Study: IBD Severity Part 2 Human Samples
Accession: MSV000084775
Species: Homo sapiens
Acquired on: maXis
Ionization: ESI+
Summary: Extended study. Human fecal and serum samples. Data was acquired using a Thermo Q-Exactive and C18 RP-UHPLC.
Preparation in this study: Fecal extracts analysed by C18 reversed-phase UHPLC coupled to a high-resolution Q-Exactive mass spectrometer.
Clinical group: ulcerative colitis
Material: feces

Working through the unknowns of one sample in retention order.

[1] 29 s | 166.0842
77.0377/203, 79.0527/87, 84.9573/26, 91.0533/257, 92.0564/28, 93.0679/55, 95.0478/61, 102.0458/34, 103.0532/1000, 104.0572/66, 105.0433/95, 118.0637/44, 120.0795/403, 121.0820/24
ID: Tentatively Phenylalanine, NC(Cc1ccccc1)C(=O)O (C9H11NO2, [M+H]+).
Structure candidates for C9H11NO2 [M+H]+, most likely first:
  Phenylalanine, NC(Cc1ccccc1)C(=O)O, p=68%
  other, p=32%
Peak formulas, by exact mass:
  m/z 120.0795 C8H10N+ (CH2O2 lost)
  m/z 118.0637 C8H8N+ (CH4O2 lost)
  m/z 103.0532 C8H7+ (CH5NO2 lost)
  m/z 95.0478 C6H7O+ (C3H5NO lost)
  m/z 91.0533 C7H7+ (C2H5NO2 lost)
  m/z 79.0527 C6H7+ (C3H5NO2 lost)
  m/z 77.0377 C6H5+ (C3H7NO2 lost)

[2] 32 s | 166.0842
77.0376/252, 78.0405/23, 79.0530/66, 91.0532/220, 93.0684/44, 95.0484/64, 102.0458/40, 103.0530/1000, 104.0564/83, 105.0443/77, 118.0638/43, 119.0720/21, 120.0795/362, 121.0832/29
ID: Tentatively Phenylalanine, NC(Cc1ccccc1)C(=O)O (C9H11NO2, [M+H]+).
Structure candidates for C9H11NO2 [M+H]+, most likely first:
  Phenylalanine, NC(Cc1ccccc1)C(=O)O, p=68%
  other, p=32%
Peak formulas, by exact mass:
  m/z 120.0795 C8H10N+ (CH2O2 lost)
  m/z 118.0638 C8H8N+ (CH4O2 lost)
  m/z 103.0530 C8H7+ (CH5NO2 lost)
  m/z 95.0484 C6H7O+ (C3H5NO lost)
  m/z 93.0684 C7H9+ (C2H3NO2 lost)
  m/z 91.0532 C7H7+ (C2H5NO2 lost)
  m/z 79.0530 C6H7+ (C3H5NO2 lost)
  m/z 77.0376 C6H5+ (C3H7NO2 lost)

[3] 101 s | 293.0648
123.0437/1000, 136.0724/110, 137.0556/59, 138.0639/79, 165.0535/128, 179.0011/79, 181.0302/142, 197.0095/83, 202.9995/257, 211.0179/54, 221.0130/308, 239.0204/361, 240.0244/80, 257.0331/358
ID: Low-mass fragments fit 123.0437 C7H7O2+.

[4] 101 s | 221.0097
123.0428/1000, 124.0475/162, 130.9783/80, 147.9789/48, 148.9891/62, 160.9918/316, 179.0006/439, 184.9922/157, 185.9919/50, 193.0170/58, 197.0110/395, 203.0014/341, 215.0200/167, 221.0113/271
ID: Likely formula C7H8O6S ([M+H]+, ion C7H9O6S+).

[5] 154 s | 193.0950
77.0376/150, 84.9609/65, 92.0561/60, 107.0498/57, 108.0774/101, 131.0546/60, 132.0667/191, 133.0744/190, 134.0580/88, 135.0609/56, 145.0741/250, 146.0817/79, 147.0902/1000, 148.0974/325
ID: Precursor loses CH2O2 to 147.0902, C2H4O2 to 133.0744. Low-mass fragments fit 147.0902 C9H11N2+, 133.0744 C8H9N2+, 77.0376 C6H5+.

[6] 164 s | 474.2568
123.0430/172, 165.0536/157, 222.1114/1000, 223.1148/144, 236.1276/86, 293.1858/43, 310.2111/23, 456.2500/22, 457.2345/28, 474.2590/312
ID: [M+H]+ of C25H35N3O6, probably Di-dihydrocaffeoyl spermidine, O=C(CCc1ccc(O)c(O)c1)NCCCCNCCCNC(=O)CCc1ccc(O)c(O)c1. Likely class: Phenols.
Structure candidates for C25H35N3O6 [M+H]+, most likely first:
  Di-dihydrocaffeoyl spermidine, O=C(CCc1ccc(O)c(O)c1)NCCCCNCCCNC(=O)CCc1ccc(O)c(O)c1, p=81%
  NCCCCN(CCCNC(=O)CCc1ccc(O)c(O)c1)C(=O)CCc1ccc(O)c(O)c1, p=6%
  NCCCNCCCCN(C(=O)CCc1ccc(O)c(O)c1)C(=O)CCc1ccc(O)c(O)c1, p=3%
  NCCCN(CCCCNC(=O)CCc1ccc(O)c(O)c1)C(=O)CCc1ccc(O)c(O)c1, p=3%
  other, p=7%
Peak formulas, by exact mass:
  m/z 474.2590 precursor
  m/z 222.1114 C12H16NO3+ (piece *CCCNC(=O)CCc1ccc(O)c(O)c1)
  m/z 165.0536 C9H9O3+ (piece *C(=O)CCc1ccc(O)c(O)c1)
  m/z 123.0430 C7H7O2+ (piece *Cc1ccc(O)c(O)c1)

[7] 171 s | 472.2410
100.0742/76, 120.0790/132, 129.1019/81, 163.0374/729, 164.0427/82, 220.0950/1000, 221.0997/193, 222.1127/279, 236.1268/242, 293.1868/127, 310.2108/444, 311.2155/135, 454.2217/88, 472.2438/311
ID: Tentatively O=C(C=Cc1ccc(O)c(O)c1)NCCCNCCCCNC(=O)CCc1ccc(O)c(O)c1 (C25H33N3O6, [M+H]+). Likely class: Phenols.
Structure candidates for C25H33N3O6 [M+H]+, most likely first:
  O=C(C=Cc1ccc(O)c(O)c1)NCCCNCCCCNC(=O)CCc1ccc(O)c(O)c1, p=61%
  other, p=39%
Peak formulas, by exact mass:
  m/z 472.2438 precursor
  m/z 310.2108 C16H28N3O3+
  m/z 293.1868 C21H25O+
  m/z 236.1268 C13H18NO3+
  m/z 222.1127 C15H14N2+•
  m/z 220.0950 C12H14NO3+
  m/z 163.0374 C9H7O3+
  m/z 129.1019 C6H13N2O+
  m/z 120.0790 C8H10N+
  m/z 100.0742 C5H10NO+

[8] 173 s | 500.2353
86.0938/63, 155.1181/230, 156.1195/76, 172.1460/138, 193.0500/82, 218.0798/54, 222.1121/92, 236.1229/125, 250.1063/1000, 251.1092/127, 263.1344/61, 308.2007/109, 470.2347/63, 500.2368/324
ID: Likely formula C26H33N3O7 ([M+H]+, ion C26H34N3O7+).
Peak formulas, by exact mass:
  m/z 500.2368 precursor
  m/z 250.1063 C13H16NO4+
  m/z 236.1229 C8H18N3O5+
  m/z 218.0798 C12H12NO3+

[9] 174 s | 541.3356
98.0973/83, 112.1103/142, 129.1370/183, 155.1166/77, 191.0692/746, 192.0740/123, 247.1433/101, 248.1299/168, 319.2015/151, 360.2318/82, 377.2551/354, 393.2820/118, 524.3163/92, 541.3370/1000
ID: Likely formula C30H44N4O5 ([M+H]+, ion C30H45N4O5+).
Peak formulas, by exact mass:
  m/z 541.3370 precursor
  m/z 393.2820 C21H37N4O3+
  m/z 377.2551 C25H33N2O+
  m/z 319.2015 C21H25N3+•
  m/z 248.1299 C17H16N2+•
  m/z 191.0692 C11H11O3+
  m/z 155.1166 C8H15N2O+
  m/z 129.1370 C7H17N2+
  m/z 112.1103 C7H14N+

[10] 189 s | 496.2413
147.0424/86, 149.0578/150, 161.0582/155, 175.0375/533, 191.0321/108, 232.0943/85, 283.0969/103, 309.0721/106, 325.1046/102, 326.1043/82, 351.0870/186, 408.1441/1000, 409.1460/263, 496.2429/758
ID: Likely formula C27H33N3O6 ([M+H]+, ion C27H34N3O6+).

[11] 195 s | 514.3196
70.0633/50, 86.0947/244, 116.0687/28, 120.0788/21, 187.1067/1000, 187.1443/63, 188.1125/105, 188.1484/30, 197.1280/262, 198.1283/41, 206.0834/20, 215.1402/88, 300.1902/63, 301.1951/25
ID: Best ion formula, uncertain: C24H44N5O7+. The call may need more than this one scan.
Peak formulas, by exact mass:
  m/z 300.1902 C14H26N3O4+
  m/z 187.1067 C8H15N2O3+

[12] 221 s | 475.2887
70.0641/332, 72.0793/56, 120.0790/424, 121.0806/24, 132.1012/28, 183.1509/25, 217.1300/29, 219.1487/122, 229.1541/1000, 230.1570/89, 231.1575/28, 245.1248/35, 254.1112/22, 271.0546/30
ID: Composition C25H39N4O5+; not identified further.

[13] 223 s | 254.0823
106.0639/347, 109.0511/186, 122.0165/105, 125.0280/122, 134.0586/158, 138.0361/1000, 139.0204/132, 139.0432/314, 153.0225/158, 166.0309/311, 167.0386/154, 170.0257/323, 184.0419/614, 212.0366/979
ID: Precursor loses C3H6 to 212.0366. Ranked ion formulas (unconfirmed): C12H16NO3S+ 0.76. If right, neutral C12H15NO3S, [M+H]+. Under C12H16NO3S+: fragment formulas: 212.0366 C9H10NO3S+, 184.0419 C8H10NO2S+, 170.0257 C7H8NO2S+, 166.0309 C8H8NOS+, 139.0204 C7H7OS+, 138.0361 C7H8NS+, 134.0586 C8H8NO+, 106.0639 C7H8N+.

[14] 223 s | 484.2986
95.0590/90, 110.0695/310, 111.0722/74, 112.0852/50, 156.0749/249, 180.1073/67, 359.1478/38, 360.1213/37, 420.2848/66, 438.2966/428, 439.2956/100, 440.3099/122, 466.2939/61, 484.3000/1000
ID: Precursor loses CO2 to 440.3099. Low-mass fragments fit 156.0749 C6H10N3O2+, 95.0590 C5H7N2+.

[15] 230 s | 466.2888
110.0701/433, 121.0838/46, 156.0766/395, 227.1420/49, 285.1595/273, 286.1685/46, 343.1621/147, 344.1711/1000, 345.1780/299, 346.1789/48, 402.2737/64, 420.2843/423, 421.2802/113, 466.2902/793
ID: Precursor loses CH2O2 to 420.2843. Low-mass fragments fit 110.0701 C5H8N3+.

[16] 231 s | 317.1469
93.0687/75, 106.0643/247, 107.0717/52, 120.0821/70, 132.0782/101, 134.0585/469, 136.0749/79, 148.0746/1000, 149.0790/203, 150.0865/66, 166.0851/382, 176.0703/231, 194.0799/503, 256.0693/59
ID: Likely formula C17H20N2O4 ([M+H]+, ion C17H21N2O4+).
Structure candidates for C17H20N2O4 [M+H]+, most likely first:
  Cc1c(C=O)[nH]c(Cc2[nH]c(C=O)c(C)c2CCC(=O)O)c1C (in silico), p=13%
  Cc1c(C=O)[nH]c(Cc2[nH]c(C=O)c(CCC(=O)O)c2C)c1C (in silico), p=3%
  other, p=84%
Peak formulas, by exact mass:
  m/z 194.0799 C10H12NO3+
  m/z 176.0703 C10H10NO2+
  m/z 166.0851 C9H12NO2+
  m/z 148.0746 C9H10NO+
  m/z 136.0749 C8H10NO+
  m/z 134.0585 C8H8NO+
  m/z 106.0643 C7H8N+
  m/z 93.0687 C7H9+

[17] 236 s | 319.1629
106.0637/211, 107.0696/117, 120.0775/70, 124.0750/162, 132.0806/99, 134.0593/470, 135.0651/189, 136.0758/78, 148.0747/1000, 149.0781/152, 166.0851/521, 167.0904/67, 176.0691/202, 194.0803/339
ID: Likely formula C17H22N2O4 ([M+H]+, ion C17H23N2O4+).
Peak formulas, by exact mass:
  m/z 194.0803 C10H12NO3+
  m/z 176.0691 C10H10NO2+
  m/z 166.0851 C9H12NO2+
  m/z 148.0747 C9H10NO+
  m/z 134.0593 C8H8NO+
  m/z 132.0806 C9H10N+
  m/z 124.0750 C7H10NO+
  m/z 107.0696 C4H11O3+
  m/z 106.0637 C7H8N+

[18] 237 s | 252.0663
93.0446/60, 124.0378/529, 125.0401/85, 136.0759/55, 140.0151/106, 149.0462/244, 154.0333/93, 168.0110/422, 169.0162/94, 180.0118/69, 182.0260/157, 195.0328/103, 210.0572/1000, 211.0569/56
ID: Precursor loses C2H2O to 210.0572. Low-mass fragments fit 93.0446 C5H5N2+.

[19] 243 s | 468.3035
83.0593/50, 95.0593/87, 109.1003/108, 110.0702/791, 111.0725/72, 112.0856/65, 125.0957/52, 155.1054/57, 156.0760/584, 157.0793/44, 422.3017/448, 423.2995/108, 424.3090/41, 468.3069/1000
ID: Low-mass fragments fit 155.1054 C9H15O2+, 125.0957 C8H13O+, 112.0856 C5H10N3+, 110.0702 C5H8N3+, 109.1003 C8H13+, 95.0593 C5H7N2+, 83.0593 C4H7N2+.

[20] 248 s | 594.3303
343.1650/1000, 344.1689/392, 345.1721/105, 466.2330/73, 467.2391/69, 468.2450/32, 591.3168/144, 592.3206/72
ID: Best ion formula, uncertain: C33H45N4O6+. The selected precursor is its M+1 isotope peak.

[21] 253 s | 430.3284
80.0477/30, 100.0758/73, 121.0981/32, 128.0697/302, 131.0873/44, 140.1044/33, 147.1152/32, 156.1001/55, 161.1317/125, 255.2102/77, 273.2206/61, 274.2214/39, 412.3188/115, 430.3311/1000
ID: Precursor loses H2O to 412.3188. Ranked ion formulas (unconfirmed): C27H44NO3+ 0.93. Under C27H44NO3+: fragments: 412.3188 C27H42NO2+, 161.1317 C12H17+, 156.1001 C8H14NO2+, 147.1152 C11H15+, 128.0697 C6H10NO2+, 100.0758 C5H10NO+.

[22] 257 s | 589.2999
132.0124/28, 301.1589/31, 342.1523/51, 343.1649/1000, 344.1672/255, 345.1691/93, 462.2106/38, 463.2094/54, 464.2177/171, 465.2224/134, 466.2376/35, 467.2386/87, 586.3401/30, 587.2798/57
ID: Tentatively C=CC1=C(C)C(CC2=NC(=Cc3[nH]c(CC4NC(=O)C(C)=C4CC)c(C)c3CCC(=O)O)C(CCC(=O)O)=C2C)NC1=O (C33H40N4O6, [M+H]+). Likely class: Tetrapyrroles and derivatives.
Structure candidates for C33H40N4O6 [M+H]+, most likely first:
  C=CC1=C(C)C(CC2=NC(=Cc3[nH]c(CC4NC(=O)C(C)=C4CC)c(C)c3CCC(=O)O)C(CCC(=O)O)=C2C)NC1=O, p=57%
  other, p=43%
Peak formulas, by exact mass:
  m/z 464.2177 C31H30NO3+
  m/z 463.2094 C28H31O6+
  m/z 343.1649 C22H21N3O+•

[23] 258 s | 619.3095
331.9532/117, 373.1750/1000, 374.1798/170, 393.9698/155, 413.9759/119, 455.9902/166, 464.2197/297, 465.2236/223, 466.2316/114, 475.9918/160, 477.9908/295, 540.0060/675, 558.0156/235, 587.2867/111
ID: Likely formula C34H42N4O7 ([M+H]+, ion C34H43N4O7+). Much of the strong signal is not assigned to this ion.

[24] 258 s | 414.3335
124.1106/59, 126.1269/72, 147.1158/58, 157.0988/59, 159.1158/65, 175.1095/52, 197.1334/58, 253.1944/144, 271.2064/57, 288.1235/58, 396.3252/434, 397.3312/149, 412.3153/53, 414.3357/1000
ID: Best ion formula, uncertain: C27H44NO2+. This scan alone may not settle the call.

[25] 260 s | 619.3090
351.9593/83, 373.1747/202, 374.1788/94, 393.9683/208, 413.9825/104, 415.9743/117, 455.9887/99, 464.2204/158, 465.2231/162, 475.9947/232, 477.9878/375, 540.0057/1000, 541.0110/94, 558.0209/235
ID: Likely formula C34H42N4O7 ([M+H]+, ion C34H43N4O7+). Much of the strong signal is not assigned to this ion.

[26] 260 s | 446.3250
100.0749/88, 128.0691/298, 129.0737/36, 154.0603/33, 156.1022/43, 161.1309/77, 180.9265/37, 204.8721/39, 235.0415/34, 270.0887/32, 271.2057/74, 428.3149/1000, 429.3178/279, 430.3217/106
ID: Best ion formula, uncertain: C27H44NO4+. This scan alone may not settle the call.

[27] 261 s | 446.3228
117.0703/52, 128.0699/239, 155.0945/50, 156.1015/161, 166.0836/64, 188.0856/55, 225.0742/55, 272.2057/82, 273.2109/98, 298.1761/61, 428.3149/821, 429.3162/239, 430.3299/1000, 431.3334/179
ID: Best ion formula, uncertain: C27H44NO4+. This scan alone may not settle the call.

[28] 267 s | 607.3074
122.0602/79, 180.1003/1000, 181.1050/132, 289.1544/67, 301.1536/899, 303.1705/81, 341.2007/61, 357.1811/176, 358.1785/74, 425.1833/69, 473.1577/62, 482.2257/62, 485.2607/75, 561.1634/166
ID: Best ion formula, uncertain: C33H43N4O7+. Likely class: Tetrapyrroles and derivatives.
Structure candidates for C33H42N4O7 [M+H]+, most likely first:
  C=CC1=C(C)C(Cc2[nH]c(Cc3[nH]c(C=C4NC(=O)C(C)C4CCO)c(C)c3CCC(=O)O)c(CCC(=O)O)c2C)NC1=O, p=6%
  C=CC1=C(C)C(Cc2[nH]c(Cc3[nH]c(C=C4NC(=O)C(C)C4CC)c(C)c3CC(O)C(=O)O)c(CCC(=O)O)c2C)NC1=O, p=5%
  CCC1=C(C)C(Cc2[nH]c(CC34NC(C=C5NC(=O)C(C)C5CC)=C(C)C3(CCC(=O)O)O4)c(CCC(=O)O)c2C)=NC1=O, p=3%
  other, p=86%
Peak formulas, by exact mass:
  m/z 485.2607 C27H37N2O6+
  m/z 482.2257 C26H32N3O6+
  m/z 358.1785 C24H24NO2+
  m/z 341.2007 C12H29N4O7+
  m/z 301.1536 C17H21N2O3+
  m/z 180.1003 C10H14NO2+

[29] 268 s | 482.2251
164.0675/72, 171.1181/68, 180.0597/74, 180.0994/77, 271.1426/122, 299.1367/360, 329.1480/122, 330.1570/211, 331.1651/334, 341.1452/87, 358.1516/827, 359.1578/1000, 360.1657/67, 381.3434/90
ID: Likely formula C26H31N3O6 ([M+H]+, ion C26H32N3O6+). Likely class: Tetrapyrroles and derivatives.
Peak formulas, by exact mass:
  m/z 359.1578 C19H23N2O5+
  m/z 331.1651 C21H21N3O+•
  m/z 330.1570 C21H20N3O+
  m/z 329.1480 C18H21N2O4+
  m/z 299.1367 C17H19N2O3+
  m/z 271.1426 C16H19N2O2+
  m/z 180.0597 C4H10N3O5+
